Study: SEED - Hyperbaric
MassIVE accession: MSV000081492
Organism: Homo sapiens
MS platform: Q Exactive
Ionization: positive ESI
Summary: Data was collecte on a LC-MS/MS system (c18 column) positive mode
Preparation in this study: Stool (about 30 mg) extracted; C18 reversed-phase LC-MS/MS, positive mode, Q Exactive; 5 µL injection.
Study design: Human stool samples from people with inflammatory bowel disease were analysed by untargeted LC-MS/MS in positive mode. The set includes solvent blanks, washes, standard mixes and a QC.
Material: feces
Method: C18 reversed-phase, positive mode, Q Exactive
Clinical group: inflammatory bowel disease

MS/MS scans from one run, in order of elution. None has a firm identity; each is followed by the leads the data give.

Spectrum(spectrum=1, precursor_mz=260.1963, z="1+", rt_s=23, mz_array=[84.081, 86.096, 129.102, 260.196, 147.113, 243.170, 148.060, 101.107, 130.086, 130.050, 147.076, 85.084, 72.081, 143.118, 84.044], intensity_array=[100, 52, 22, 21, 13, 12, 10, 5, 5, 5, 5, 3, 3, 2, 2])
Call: Tentatively H-Lys-Leu-OH, CC(C)CC(NC(=O)C(N)CCCCN)C(=O)O or a related isomer (C12H25N3O3, [M+H]+).
Candidates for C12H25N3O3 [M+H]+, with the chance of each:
  H-Lys-Leu-OH, CC(C)CC(NC(=O)C(N)CCCCN)C(=O)O (56%)
  Lysyl-Isoleucine, CCC(C)C(NC(=O)C(N)CCCCN)C(=O)O (4%)
  not listed (40%)
Peak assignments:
  84.081 C5H10N+
  86.096 C5H12N+
  101.107 C5H13N2+
  129.102 C6H13N2O+
  130.050 C5H8NO3+
  130.086 C6H12NO2+
  147.076 C5H11N2O3+
  147.113 C6H15N2O2+
  243.170 C12H23N2O3+ (loss of NH3)
  260.196 C12H26N3O3+ precursor

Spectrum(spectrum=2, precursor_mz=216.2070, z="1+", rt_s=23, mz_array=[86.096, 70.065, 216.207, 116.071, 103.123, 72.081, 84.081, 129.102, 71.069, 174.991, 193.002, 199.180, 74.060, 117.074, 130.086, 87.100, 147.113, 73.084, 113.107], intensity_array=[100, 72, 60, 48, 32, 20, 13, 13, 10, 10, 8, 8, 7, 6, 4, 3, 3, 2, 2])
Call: Ion C11H26N3O+, likely [M+H]+ of C11H25N3O; structure open.
Candidates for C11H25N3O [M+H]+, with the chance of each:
  CC(C)CC(N)C(=O)NCCCCCN (in silico) (12%)
  CCC(C)C(N)C(=O)NCCCCCN (in silico) (7%)
  not listed (81%)
Peak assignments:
  70.065 C4H8N+
  72.081 C4H10N+
  74.060 C3H8NO+
  84.081 C5H10N+
  86.096 C5H12N+
  103.123 C5H15N2+
  129.102 C6H13N2O+ (loss of C5H13N)
  199.180 C11H23N2O+ (loss of NH3)
  216.207 C11H26N3O+ precursor

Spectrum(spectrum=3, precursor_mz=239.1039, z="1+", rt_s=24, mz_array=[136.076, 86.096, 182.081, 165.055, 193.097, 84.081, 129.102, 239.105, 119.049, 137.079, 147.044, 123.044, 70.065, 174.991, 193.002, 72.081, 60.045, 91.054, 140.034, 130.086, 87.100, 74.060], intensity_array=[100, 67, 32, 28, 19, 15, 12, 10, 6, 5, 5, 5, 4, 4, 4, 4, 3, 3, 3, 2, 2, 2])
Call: Fragments with one fitting formula: 136.076 C8H10NO+, 129.102 C6H13N2O+, 86.096 C5H12N+, 84.081 C5H10N+. Possible markers: 136.076 (tyrosine immonium), 86.096 (leucine or isoleucine immonium). Formula: undetermined. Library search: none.

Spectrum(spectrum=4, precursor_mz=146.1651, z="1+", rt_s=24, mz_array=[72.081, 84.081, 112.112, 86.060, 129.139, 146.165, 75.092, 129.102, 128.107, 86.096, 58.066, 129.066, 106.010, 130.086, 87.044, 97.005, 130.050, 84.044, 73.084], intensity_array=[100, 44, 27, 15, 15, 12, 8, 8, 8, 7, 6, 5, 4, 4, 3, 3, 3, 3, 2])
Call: Likely spermidine, NCCCCNCCCN (C7H19N3, [M+H]+). Class: Organonitrogen compounds.
Candidates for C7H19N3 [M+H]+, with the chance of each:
  spermidine, NCCCCNCCCN (88%)
  not listed (12%)
Peak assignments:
  58.066 C3H8N+ (loss of C4H12N2)
  72.081 C4H10N+ (loss of C3H10N2)
  75.092 C3H11N2+ (loss of C4H9N)
  86.096 C5H12N+ (loss of C2H8N2)
  129.139 C7H17N2+ (loss of NH3)
  146.165 C7H20N3+ precursor

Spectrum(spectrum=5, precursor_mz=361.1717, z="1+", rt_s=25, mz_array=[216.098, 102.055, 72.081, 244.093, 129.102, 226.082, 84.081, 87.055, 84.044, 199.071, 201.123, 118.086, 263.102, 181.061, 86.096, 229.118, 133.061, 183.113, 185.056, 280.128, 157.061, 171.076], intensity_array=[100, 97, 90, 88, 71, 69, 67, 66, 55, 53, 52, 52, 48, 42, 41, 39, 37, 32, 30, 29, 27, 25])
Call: Tentatively Asn-Glu-Val, CC(C)C(NC(=O)C(CCC(=O)O)NC(=O)C(N)CC(N)=O)C(=O)O or a related isomer (C14H24N4O7, [M+H]+).
Candidates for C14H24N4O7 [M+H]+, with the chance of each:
  Asn-Glu-Val, CC(C)C(NC(=O)C(CCC(=O)O)NC(=O)C(N)CC(N)=O)C(=O)O (68%)
  not listed (32%)
Peak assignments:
  72.081 C4H10N+
  84.044 C4H6NO+
  84.081 C5H10N+
  86.096 C5H12N+
  87.055 C3H7N2O+
  102.055 C4H8NO2+
  118.086 C5H12NO2+
  129.102 C6H13N2O+
  133.061 C4H9N2O3+
  157.061 C6H9N2O3+
  171.076 C7H11N2O3+
  181.061 C8H9N2O3+
  183.113 C9H15N2O2+
  185.056 C7H9N2O4+
  199.071 C8H11N2O4+
  201.123 C9H17N2O3+
  216.098 C8H14N3O4+
  226.082 C9H12N3O4+
  229.118 C10H17N2O4+
  244.093 C9H14N3O5+
  263.102 C13H15N2O4+ (loss of CH10N2O3)
  280.128 C13H18N3O4+ (loss of CH7NO3)

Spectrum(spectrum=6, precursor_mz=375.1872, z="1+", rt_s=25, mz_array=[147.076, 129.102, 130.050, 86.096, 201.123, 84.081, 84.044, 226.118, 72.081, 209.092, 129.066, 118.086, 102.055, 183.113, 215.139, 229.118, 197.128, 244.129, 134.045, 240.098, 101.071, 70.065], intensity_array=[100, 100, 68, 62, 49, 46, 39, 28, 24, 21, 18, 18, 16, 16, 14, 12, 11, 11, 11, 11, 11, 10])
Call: Tentatively Asp-Leu-Gln, CC(C)CC(NC(=O)C(N)CC(=O)O)C(=O)NC(CCC(N)=O)C(=O)O or a related isomer (C15H26N4O7, [M+H]+).
Peak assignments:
  70.065 C4H8N+
  72.081 C4H10N+
  84.044 C4H6NO+
  84.081 C5H10N+
  86.096 C5H12N+
  101.071 C4H9N2O+
  102.055 C4H8NO2+
  118.086 C5H12NO2+
  129.066 C5H9N2O2+
  129.102 C6H13N2O+
  130.050 C5H8NO3+
  134.045 C4H8NO4+
  147.076 C5H11N2O3+
  183.113 C9H15N2O2+
  197.128 C10H17N2O2+
  201.123 C9H17N2O3+
  209.092 C10H13N2O3+
  215.139 C10H19N2O3+
  226.118 C10H16N3O3+
  229.118 C10H17N2O4+
  240.098 C10H14N3O4+
  244.129 C10H18N3O4+

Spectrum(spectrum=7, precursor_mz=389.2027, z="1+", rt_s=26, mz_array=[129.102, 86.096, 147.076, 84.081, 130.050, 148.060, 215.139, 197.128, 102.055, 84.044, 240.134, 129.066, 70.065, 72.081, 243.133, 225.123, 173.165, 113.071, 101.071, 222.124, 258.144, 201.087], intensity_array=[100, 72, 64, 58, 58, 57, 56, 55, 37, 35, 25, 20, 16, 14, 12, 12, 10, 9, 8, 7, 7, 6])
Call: Tentatively Gln-Leu-Glu, CC(C)CC(NC(=O)C(N)CCC(N)=O)C(=O)NC(CCC(=O)O)C(=O)O or a related isomer (C16H28N4O7, [M+H]+).
Peak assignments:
  70.065 C4H8N+
  72.081 C4H10N+
  84.044 C4H6NO+
  84.081 C5H10N+
  86.096 C5H12N+
  101.071 C4H9N2O+
  102.055 C4H8NO2+
  113.071 C5H9N2O+
  129.066 C5H9N2O2+
  129.102 C6H13N2O+
  130.050 C5H8NO3+
  147.076 C5H11N2O3+
  148.060 C5H10NO4+
  173.165 C9H21N2O+
  197.128 C10H17N2O2+
  201.087 C8H13N2O4+
  215.139 C10H19N2O3+
  222.124 C11H16N3O2+
  225.123 C11H17N2O3+
  240.134 C11H18N3O3+
  243.133 C11H19N2O4+
  258.144 C11H20N3O4+

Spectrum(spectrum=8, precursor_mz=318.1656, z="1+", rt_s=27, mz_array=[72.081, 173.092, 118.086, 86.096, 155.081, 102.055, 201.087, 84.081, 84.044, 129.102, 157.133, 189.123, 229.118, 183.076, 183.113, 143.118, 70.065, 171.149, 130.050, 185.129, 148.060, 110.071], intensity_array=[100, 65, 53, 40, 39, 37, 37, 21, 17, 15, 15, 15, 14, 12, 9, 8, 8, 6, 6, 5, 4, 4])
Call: Tentatively Glu-Ala-Val, CC(NC(=O)C(N)CCC(=O)O)C(=O)NC(C(=O)O)C(C)C or a related isomer (C13H23N3O6, [M+H]+).
Candidates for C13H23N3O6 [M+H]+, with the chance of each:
  Glu-Ala-Val, CC(NC(=O)C(N)CCC(=O)O)C(=O)NC(C(=O)O)C(C)C (52%)
  not listed (48%)
Peak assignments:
  70.065 C4H8N+
  72.081 C4H10N+
  84.044 C4H6NO+
  84.081 C5H10N+
  86.096 C5H12N+
  102.055 C4H8NO2+
  110.071 C5H8N3+
  118.086 C5H12NO2+
  129.102 C6H13N2O+
  130.050 C5H8NO3+
  143.118 C7H15N2O+
  148.060 C5H10NO4+
  155.081 C7H11N2O2+
  157.133 C8H17N2O+
  171.149 C9H19N2O+
  173.092 C7H13N2O3+
  183.076 C8H11N2O3+
  183.113 C9H15N2O2+
  185.129 C9H17N2O2+
  189.123 C8H17N2O3+
  201.087 C8H13N2O4+
  229.118 C10H17N2O4+ (loss of C3H7NO2)

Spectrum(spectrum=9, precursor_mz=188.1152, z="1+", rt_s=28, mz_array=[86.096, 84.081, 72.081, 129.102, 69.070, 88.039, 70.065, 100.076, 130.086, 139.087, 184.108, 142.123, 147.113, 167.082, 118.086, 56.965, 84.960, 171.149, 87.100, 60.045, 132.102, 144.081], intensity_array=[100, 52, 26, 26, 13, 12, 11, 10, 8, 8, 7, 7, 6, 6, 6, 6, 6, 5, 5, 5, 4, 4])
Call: Fragments with one fitting formula: 147.113 C6H15N2O2+, 142.123 C8H16NO+, 130.086 C6H12NO2+, 129.102 C6H13N2O+, 118.086 C5H12NO2+, 86.096 C5H12N+, 84.081 C5H10N+, 72.081 C4H10N+, 70.065 C4H8N+, 69.070 C5H9+. Possible markers: 86.096 (leucine or isoleucine immonium), 84.081 (lysine or pipecolate immonium). Formula: undetermined. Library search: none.

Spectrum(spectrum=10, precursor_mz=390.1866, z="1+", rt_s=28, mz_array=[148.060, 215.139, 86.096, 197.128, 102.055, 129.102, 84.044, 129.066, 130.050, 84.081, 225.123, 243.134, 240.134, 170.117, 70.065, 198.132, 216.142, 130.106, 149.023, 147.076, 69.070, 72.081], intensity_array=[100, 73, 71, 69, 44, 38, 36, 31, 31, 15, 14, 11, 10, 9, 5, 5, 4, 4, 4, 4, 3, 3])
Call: Tentatively Glu-Leu-Glu, CC(C)CC(NC(=O)C(N)CCC(=O)O)C(=O)NC(CCC(=O)O)C(=O)O or a related isomer (C16H27N3O8, [M+H]+).
Candidates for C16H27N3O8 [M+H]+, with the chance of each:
  Glu-Leu-Glu, CC(C)CC(NC(=O)C(N)CCC(=O)O)C(=O)NC(CCC(=O)O)C(=O)O (62%)
  Glu-Ile-Glu, CCC(C)C(NC(=O)C(N)CCC(=O)O)C(=O)NC(CCC(=O)O)C(=O)O (4%)
  not listed (34%)
Peak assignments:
  70.065 C4H8N+
  84.044 C4H6NO+
  84.081 C5H10N+
  86.096 C5H12N+
  102.055 C4H8NO2+
  129.066 C5H9N2O2+
  129.102 C6H13N2O+
  130.050 C5H8NO3+
  148.060 C5H10NO4+
  170.117 C9H16NO2+
  197.128 C10H17N2O2+
  215.139 C10H19N2O3+
  225.123 C11H17N2O3+
  240.134 C11H18N3O3+
  243.134 C11H19N2O4+

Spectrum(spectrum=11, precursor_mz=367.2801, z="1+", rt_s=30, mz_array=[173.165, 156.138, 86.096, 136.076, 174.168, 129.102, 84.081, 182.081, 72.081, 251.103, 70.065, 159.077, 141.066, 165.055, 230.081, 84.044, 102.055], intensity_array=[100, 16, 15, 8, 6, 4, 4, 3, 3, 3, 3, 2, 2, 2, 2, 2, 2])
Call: Fragments with one fitting formula: 173.165 C9H21N2O+, 156.138 C9H18NO+, 136.076 C8H10NO+, 86.096 C5H12N+. Tentative formulas, best first: C17H39N2O6+, score 0.10. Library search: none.

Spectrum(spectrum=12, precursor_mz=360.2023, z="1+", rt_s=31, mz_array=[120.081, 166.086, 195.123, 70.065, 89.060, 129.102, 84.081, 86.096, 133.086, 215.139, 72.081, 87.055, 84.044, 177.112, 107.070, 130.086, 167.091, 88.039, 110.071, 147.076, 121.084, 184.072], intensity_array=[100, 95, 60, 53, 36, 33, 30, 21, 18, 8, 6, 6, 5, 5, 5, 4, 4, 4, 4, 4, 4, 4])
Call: Fragments with one fitting formula: 133.086 C6H13O3+, 129.102 C6H13N2O+, 120.081 C8H10N+, 107.070 C4H11O3+, 89.060 C4H9O2+, 87.055 C3H7N2O+, 86.096 C5H12N+, 84.081 C5H10N+, 84.044 C4H6NO+, 72.081 C4H10N+, 70.065 C4H8N+. Possible markers: 133.086 (polyethylene glycol unit), 120.081 (phenylalanine immonium), 89.060 (polyethylene glycol unit). Tentative formulas, best first: C17H30NO7+, score 0.28. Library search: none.

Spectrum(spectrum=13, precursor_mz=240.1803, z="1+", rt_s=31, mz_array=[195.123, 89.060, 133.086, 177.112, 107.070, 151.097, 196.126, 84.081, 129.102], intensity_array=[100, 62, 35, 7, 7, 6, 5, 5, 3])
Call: Likely 3,6,9,12-Tetraoxatetradecan-1-ol, CCOCCOCCOCCOCCO (C10H22O5, [M+NH4]+). Class: Organooxygen compounds.
Candidates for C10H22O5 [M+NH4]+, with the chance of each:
  3,6,9,12-Tetraoxatetradecan-1-ol, CCOCCOCCOCCOCCO (73%)
  not listed (27%)
Peak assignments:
  89.060 C4H9O2+
  107.070 C4H11O3+
  151.097 C6H15O4+ (loss of C4H11NO)
  177.112 C8H17O4+ (loss of C2H9NO)
  195.123 C8H19O5+ (loss of C2H7N)

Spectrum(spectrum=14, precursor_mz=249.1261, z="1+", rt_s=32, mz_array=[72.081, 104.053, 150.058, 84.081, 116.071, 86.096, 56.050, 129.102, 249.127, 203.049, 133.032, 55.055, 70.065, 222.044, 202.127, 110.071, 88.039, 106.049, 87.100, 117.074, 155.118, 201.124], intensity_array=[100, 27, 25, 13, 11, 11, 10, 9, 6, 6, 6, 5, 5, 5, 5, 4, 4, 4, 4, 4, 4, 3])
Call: Tentatively met-val, CSCCC(N)C(=O)NC(C(=O)O)C(C)C or a related isomer (C10H20N2O3S, [M+H]+).
Candidates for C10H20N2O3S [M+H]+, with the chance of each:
  met-val, CSCCC(N)C(=O)NC(C(=O)O)C(C)C (11%)
  CSCCC(NC(=O)C(N)C(C)C)C(=O)O (5%)
  not listed (84%)
Peak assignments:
  55.055 C4H7+
  56.050 C3H6N+
  70.065 C4H8N+
  72.081 C4H10N+
  84.081 C5H10N+
  86.096 C5H12N+
  104.053 C4H10NS+
  116.071 C5H10NO2+
  129.102 C6H13N2O+
  133.032 C5H9O2S+
  150.058 C5H12NO2S+ (loss of C5H9NO)
  249.127 C10H21N2O3S+ precursor

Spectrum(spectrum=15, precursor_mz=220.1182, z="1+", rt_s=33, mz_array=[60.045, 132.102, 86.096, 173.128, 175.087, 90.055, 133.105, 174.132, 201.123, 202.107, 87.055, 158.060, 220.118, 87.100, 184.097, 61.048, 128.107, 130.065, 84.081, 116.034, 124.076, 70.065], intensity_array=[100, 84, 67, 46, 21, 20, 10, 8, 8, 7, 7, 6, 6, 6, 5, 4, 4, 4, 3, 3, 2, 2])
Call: [M+H]+ of C9H17NO5; best candidate, uncertain: pantothenic acid, CC(C)(CO)C(O)C(=O)NCCC(=O)O.
Candidates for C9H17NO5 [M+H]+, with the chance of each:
  pantothenic acid, CC(C)(CO)C(O)C(=O)NCCC(=O)O (58%)
  not listed (42%)
Peak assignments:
  60.045 C2H6NO+
  86.096 C5H12N+
  90.055 C3H8NO2+
  128.107 C7H14NO+ (loss of C2H4O4)
  132.102 C6H14NO2+ (loss of C3H4O3)
  184.097 C9H14NO3+ (loss of 2 H2O)
  202.107 C9H16NO4+ (loss of H2O)
  220.118 C9H18NO5+ precursor

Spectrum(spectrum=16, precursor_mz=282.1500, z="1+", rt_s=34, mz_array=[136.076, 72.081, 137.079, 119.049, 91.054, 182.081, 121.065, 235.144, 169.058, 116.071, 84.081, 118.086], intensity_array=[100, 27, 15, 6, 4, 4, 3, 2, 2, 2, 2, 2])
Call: Fragments with one fitting formula: 136.076 C8H10NO+, 72.081 C4H10N+. Possible markers: 136.076 (tyrosine immonium). Formula: undetermined. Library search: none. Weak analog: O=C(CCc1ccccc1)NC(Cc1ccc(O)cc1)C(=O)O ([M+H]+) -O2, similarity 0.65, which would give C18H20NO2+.

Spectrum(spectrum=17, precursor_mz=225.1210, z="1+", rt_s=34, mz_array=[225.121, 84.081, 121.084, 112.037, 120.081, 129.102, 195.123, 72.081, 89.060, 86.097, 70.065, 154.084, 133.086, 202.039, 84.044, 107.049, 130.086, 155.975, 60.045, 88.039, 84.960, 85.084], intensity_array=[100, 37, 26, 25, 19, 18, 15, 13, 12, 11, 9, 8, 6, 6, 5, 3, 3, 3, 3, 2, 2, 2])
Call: Ion C9H18N2NaO3+, likely [M+Na]+ of C9H18N2O3; structure open.
Peak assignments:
  60.045 C2H6NO+
  70.065 C4H8N+
  72.081 C4H10N+
  84.044 C4H6NO+
  84.081 C5H10N+
  86.097 C5H12N+
  88.039 C3H6NO2+
  89.060 C4H9O2+
  107.049 C7H7O+
  112.037 C3H7NNaO2+
  120.081 C8H10N+
  129.102 C6H13N2O+ (loss of C3H5NaO2)
  130.086 C6H12NO2+ (loss of C3H6NNaO)
  133.086 C6H13O3+ (loss of C3H5N2Na)
  154.084 C6H13NNaO2+ (loss of C3H5NO)
  225.121 C9H18N2NaO3+ precursor

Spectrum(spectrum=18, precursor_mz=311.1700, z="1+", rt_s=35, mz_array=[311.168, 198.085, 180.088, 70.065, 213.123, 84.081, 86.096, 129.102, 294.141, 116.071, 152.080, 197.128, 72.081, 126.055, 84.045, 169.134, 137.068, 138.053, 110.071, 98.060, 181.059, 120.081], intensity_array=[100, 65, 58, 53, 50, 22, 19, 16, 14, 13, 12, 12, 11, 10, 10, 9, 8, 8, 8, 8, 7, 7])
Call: Fragments with one fitting formula: 169.134 C9H17N2O+, 129.102 C6H13N2O+, 126.055 C6H8NO2+, 120.081 C8H10N+, 116.071 C5H10NO2+, 110.071 C5H8N3+, 98.060 C5H8NO+, 86.096 C5H12N+, 84.081 C5H10N+, 84.045 C4H6NO+, 72.081 C4H10N+, 70.065 C4H8N+. Possible markers: 86.096 (leucine or isoleucine immonium), 84.081 (lysine or pipecolate immonium), 70.065 (proline immonium). Formula: undetermined. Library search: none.

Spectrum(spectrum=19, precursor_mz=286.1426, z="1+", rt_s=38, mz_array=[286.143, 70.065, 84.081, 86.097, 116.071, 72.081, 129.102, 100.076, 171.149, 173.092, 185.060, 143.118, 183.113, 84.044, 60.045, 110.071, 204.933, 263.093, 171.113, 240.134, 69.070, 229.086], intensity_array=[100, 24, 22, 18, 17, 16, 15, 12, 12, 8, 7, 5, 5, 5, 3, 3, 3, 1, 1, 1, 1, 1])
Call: Fragments with one fitting formula: 171.149 C9H19N2O+, 143.118 C7H15N2O+, 129.102 C6H13N2O+, 116.071 C5H10NO2+, 110.071 C5H8N3+, 100.076 C5H10NO+, 86.097 C5H12N+, 84.081 C5H10N+, 84.044 C4H6NO+, 72.081 C4H10N+, 70.065 C4H8N+, 60.045 C2H6NO+. Possible markers: 86.097 (leucine or isoleucine immonium), 84.081 (lysine or pipecolate immonium), 84.044 (glutamate or glutamine fragment). Tentative formulas, best first: C17H20NO3+, score 0.39. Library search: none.

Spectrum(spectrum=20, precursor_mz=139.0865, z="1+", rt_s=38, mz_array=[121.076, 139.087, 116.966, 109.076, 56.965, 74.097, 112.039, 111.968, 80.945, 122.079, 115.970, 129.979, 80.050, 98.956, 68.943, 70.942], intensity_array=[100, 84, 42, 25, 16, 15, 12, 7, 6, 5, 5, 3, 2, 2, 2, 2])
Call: Ion C7H11N2O+, likely [M+H]+ of C7H10N2O; structure open.
Candidates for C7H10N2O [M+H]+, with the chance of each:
  3-(2-methyl-1H-imidazol-5-yl)prop-2-en-1-ol, Cc1ncc(C=CCO)[nH]1 (8%)
  3-(5-methyl-1H-imidazol-4-yl)prop-2-en-1-ol, Cc1[nH]cnc1C=CCO (7%)
  not listed (85%)
Peak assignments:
  109.076 C6H9N2+ (loss of CH2O)
  121.076 C7H9N2+ (loss of H2O)
  139.087 C7H11N2O+ precursor

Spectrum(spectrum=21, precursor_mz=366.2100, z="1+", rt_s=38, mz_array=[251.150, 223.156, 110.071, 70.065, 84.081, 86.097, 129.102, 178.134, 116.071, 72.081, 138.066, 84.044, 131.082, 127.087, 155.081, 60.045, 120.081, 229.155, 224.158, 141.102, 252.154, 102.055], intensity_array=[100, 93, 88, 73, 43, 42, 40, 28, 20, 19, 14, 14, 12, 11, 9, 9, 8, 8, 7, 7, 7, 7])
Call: Fragments with one fitting formula: 155.081 C7H11N2O2+, 141.102 C7H13N2O+, 138.066 C6H8N3O+, 131.082 C5H11N2O2+, 129.102 C6H13N2O+, 127.087 C6H11N2O+, 120.081 C8H10N+, 116.071 C5H10NO2+, 110.071 C5H8N3+, 102.055 C4H8NO2+, 86.097 C5H12N+, 84.081 C5H10N+, 84.044 C4H6NO+, 72.081 C4H10N+, 70.065 C4H8N+, 60.045 C2H6NO+. Possible markers: 110.071 (histidine immonium), 86.097 (leucine or isoleucine immonium), 84.081 (lysine or pipecolate immonium). Formula: undetermined. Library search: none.

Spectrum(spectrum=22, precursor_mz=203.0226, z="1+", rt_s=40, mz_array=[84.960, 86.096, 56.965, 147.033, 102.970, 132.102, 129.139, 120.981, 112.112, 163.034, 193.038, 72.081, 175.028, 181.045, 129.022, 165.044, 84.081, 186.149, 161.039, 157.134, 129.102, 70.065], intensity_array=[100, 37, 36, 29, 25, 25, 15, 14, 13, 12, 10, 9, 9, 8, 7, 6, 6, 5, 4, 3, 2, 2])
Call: Probably not a sample metabolite as such: calcium adduct ion, CaC6H11O5+.
